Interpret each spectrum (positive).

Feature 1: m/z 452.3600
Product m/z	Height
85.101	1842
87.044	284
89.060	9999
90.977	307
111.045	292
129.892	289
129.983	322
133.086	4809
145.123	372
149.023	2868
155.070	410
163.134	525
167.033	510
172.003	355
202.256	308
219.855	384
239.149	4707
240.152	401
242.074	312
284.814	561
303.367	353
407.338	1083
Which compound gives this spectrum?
Likely formula C23H46O7 ([M+NH4]+, ion C23H50NO7+). Class: Carboxylic acids and derivatives. Estimated probability 0.90. Observed at 2.7 min.
Annotated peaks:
  85.101 = C6H13+
  89.060 = C4H9O2+
  133.086 = C6H13O3+
  155.070 = C8H11O3+
  163.134 = C8H19O3+
  239.149 = C10H23O6+
  407.338 = C22H47O6+
Possible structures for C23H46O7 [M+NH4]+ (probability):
  0.08 C=CCCCCCCCCCOCCOCCOCCOCCOCCOCCO
  0.08 CCCCCCCCCCCCOCCOCCOCCOCCOCCOC=O (in silico)
  0.84 other

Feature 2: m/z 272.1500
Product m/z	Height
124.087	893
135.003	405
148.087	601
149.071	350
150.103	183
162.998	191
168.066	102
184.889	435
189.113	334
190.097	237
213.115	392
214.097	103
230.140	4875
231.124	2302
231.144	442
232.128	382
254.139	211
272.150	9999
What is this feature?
Ion formula probably C14H18N5O+. Another ion of the same compound would help confirm this. Estimated probability 0.89. Observed at 2.8 min.
Annotated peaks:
  124.087 = C6H10N3+
  148.087 = C8H10N3+
  149.071 = C8H9N2O+
  189.113 = C10H13N4+
  190.097 = C10H12N3O+
  230.140 = C12H16N5+
  231.124 = C12H15N4O+
  254.139 = C14H16N5+
  272.150 = C14H18N5O+ (precursor)

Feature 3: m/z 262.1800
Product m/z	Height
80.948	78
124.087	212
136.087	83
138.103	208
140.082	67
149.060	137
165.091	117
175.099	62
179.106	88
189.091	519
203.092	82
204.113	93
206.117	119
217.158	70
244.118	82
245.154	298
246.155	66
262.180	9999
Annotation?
Likely formula C16H23NO2 ([M+H]+, ion C16H24NO2+). Estimated probability 0.70. Observed at 2.8 min.
Annotated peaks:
  149.060 = C9H9O2+
  165.091 = C10H13O2+
  175.099 = C11H13NO+•
  179.106 = C11H15O2+
  189.091 = C12H13O2+
  206.117 = C12H16NO2+
  217.158 = C15H21O+
  245.154 = C16H21O2+
  262.180 = C16H24NO2+ (precursor)

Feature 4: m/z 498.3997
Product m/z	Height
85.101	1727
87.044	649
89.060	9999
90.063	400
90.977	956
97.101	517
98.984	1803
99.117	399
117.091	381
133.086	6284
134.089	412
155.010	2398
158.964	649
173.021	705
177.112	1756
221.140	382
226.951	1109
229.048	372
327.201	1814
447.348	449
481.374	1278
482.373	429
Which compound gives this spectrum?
Tentatively CCCCCCCCCCCOCCOCCOCCOCCOCCOCCOCCO or a related isomer (C25H52O8, [M+NH4]+). Class: Organooxygen compounds. Estimated probability 0.51. Observed at 2.4 min.
Annotated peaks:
  85.101 = C6H13+
  87.044 = C4H7O2+
  89.060 = C4H9O2+
  97.101 = C7H13+
  133.086 = C6H13O3+
  177.112 = C8H17O4+
  327.201 = C14H31O8+
  481.374 = C25H53O8+
Possible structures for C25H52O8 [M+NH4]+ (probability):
  0.50 CCCCCCCCCCCOCCOCCOCCOCCOCCOCCOCCO
  0.50 other

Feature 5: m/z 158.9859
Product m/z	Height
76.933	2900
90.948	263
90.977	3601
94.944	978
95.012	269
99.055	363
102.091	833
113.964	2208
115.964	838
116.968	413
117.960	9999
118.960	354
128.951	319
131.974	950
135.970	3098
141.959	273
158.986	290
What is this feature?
Likely inorganic or metal-containing ion. Estimated probability 0.80. Observed at 2.9 min.

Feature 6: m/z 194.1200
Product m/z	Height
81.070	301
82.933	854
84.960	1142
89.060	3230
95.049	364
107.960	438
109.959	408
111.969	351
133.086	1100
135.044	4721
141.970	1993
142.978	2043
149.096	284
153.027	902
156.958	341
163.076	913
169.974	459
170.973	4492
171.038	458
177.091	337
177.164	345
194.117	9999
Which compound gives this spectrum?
Ion formula C11H16NO2+; adduct and structure open. Observed at 3.8 min.

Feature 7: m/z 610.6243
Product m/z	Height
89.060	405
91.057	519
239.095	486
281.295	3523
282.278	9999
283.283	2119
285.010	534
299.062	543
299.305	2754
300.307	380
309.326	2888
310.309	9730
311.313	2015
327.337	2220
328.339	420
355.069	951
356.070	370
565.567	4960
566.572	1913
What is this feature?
Ion formula probably C38H80N3O2+. Another ion of the same compound would help confirm this. Estimated probability 0.73. Observed at 2.6 min.
Annotated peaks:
  281.295 = C18H37N2+
  282.278 = C18H36NO+
  299.305 = C18H39N2O+
  309.326 = C20H41N2+
  310.309 = C20H40NO+
  327.337 = C20H43N2O+
  565.567 = C36H73N2O2+

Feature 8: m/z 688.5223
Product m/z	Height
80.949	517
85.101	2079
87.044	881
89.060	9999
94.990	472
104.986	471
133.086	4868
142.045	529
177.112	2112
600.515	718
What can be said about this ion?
Likely formula C34H70O12 ([M+NH4]+, ion C34H74NO12+). Class: Organooxygen compounds. Estimated probability 0.85. Observed at 2.5 min.
Annotated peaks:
  85.101 = C6H13+
  87.044 = C4H7O2+
  89.060 = C4H9O2+
  133.086 = C6H13O3+
  177.112 = C8H17O4+
Possible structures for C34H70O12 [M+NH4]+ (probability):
  0.36 CCCCCCCCCCCCOCCOCCOCCOCCOCCOCCOCCOCCOCCOCCOCCO
  0.04 CCCCCCCCCCC(C)OCCOCCOCCOCCOCCOCCOCCOCCOCCOCCOCCO (in silico)
  0.60 other

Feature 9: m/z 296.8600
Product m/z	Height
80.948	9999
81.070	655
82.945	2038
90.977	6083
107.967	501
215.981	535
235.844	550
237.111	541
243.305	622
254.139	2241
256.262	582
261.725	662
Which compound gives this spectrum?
Likely inorganic or metal-containing ion. Estimated probability 0.80. Observed at 2.9 min.

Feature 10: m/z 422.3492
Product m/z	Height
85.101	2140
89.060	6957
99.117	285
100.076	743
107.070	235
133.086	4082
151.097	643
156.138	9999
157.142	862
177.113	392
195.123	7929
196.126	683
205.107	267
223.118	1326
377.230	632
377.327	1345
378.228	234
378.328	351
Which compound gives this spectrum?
Ion formula probably C22H48NO6+. Class: Carboxylic acids and derivatives. Estimated probability 0.86. Observed at 2.7 min.
Annotated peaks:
  85.101 = C6H13+
  151.097 = C6H15O4+
  156.138 = C9H18NO+
  195.123 = C8H19O5+
  223.118 = C9H19O6+
  377.327 = C21H45O5+

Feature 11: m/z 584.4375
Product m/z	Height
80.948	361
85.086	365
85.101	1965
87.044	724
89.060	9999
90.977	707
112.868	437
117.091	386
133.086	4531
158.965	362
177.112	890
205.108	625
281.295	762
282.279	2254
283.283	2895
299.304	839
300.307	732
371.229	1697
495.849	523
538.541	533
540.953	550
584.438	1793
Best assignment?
Ion formula probably C29H62NO10+. Estimated probability 0.58. Observed at 2.6 min.
Annotated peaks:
  85.101 = C6H13+
  87.044 = C4H7O2+
  89.060 = C4H9O2+
  133.086 = C6H13O3+
  177.112 = C8H17O4+
  205.108 = C9H17O5+
  282.279 = C18H36NO+
  371.229 = C16H35O9+
  584.438 = C29H62NO10+ (precursor)

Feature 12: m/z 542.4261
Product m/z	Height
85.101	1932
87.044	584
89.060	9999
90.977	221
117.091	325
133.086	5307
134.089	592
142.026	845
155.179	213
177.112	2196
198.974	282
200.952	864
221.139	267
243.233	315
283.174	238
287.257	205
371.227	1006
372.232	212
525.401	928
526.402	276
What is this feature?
Likely formula C27H56O9 ([M+NH4]+, ion C27H60NO9+). Class: Organooxygen compounds. A better scan would help confirm this. Estimated probability 0.92. Observed at 2.4 min.
Annotated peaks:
  85.101 = C6H13+
  87.044 = C4H7O2+
  89.060 = C4H9O2+
  133.086 = C6H13O3+
  177.112 = C8H17O4+
  371.227 = C16H35O9+
  525.401 = C27H57O9+
Possible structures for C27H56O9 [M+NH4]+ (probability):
  0.16 CCCCCCCCCCCOCCOCCOCCOCCOCCOCCOCCOCCO
  0.09 CCCCCCCCCC(C)OCCOCCOCCOCCOCCOCCOCCOCCO (in silico)
  0.04 CCCCCCCCC(CC)OCCOCCOCCOCCOCCOCCOCCOCCO (in silico)
  0.71 other

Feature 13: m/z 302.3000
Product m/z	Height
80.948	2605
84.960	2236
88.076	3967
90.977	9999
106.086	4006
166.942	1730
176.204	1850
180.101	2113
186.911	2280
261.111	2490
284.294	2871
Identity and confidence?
No annotation. Observed at 5.0 min.

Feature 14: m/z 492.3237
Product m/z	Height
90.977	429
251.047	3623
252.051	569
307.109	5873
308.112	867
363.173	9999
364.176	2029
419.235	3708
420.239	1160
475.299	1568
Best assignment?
Tentatively bis(2,4-ditert-butylphenyl) hydrogen phosphate, CC(C)(C)c1ccc(OP(=O)(O)Oc2ccc(C(C)(C)C)cc2C(C)(C)C)c(C(C)(C)C)c1 (C28H43O4P, [M+NH4]+). Estimated probability 0.52. Observed at 5.3 min.
Annotated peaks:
  251.047 = C12H12O4P+
  307.109 = C16H20O4P+
  363.173 = C20H28O4P+
  419.235 = C24H36O4P+
  475.299 = C28H44O4P+
Possible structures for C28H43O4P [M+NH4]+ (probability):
  0.52 bis(2,4-ditert-butylphenyl) hydrogen phosphate, CC(C)(C)c1ccc(OP(=O)(O)Oc2ccc(C(C)(C)C)cc2C(C)(C)C)c(C(C)(C)C)c1
  0.04 bis(2,6-ditert-butylphenyl) hydrogen phosphate, CC(C)(C)c1cccc(C(C)(C)C)c1OP(=O)(O)Oc1c(C(C)(C)C)cccc1C(C)(C)C
  0.03 bis(3,5-ditert-butylphenyl) hydrogen phosphate, CC(C)(C)c1cc(OP(=O)(O)Oc2cc(C(C)(C)C)cc(C(C)(C)C)c2)cc(C(C)(C)C)c1
  0.41 other

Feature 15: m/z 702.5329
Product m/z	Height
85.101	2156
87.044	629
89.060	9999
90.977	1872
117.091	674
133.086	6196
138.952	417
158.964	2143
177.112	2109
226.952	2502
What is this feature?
Tentatively CCCCCCCCCCCCCOCCOCCOCCOCCOCCOCCOCCOCCOCCOCCOCCO or a related isomer (C35H72O12, [M+NH4]+). Estimated probability 0.59. Observed at 2.5 min.
Annotated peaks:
  85.101 = C6H13+
  87.044 = C4H7O2+
  89.060 = C4H9O2+
  117.091 = C6H13O2+
  133.086 = C6H13O3+
  177.112 = C8H17O4+
Possible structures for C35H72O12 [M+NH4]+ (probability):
  0.59 CCCCCCCCCCCCCOCCOCCOCCOCCOCCOCCOCCOCCOCCOCCOCCO
  0.41 other

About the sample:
Acquired on: Q Exactive
This injection: run type: blank
Title: ONR RatStudy
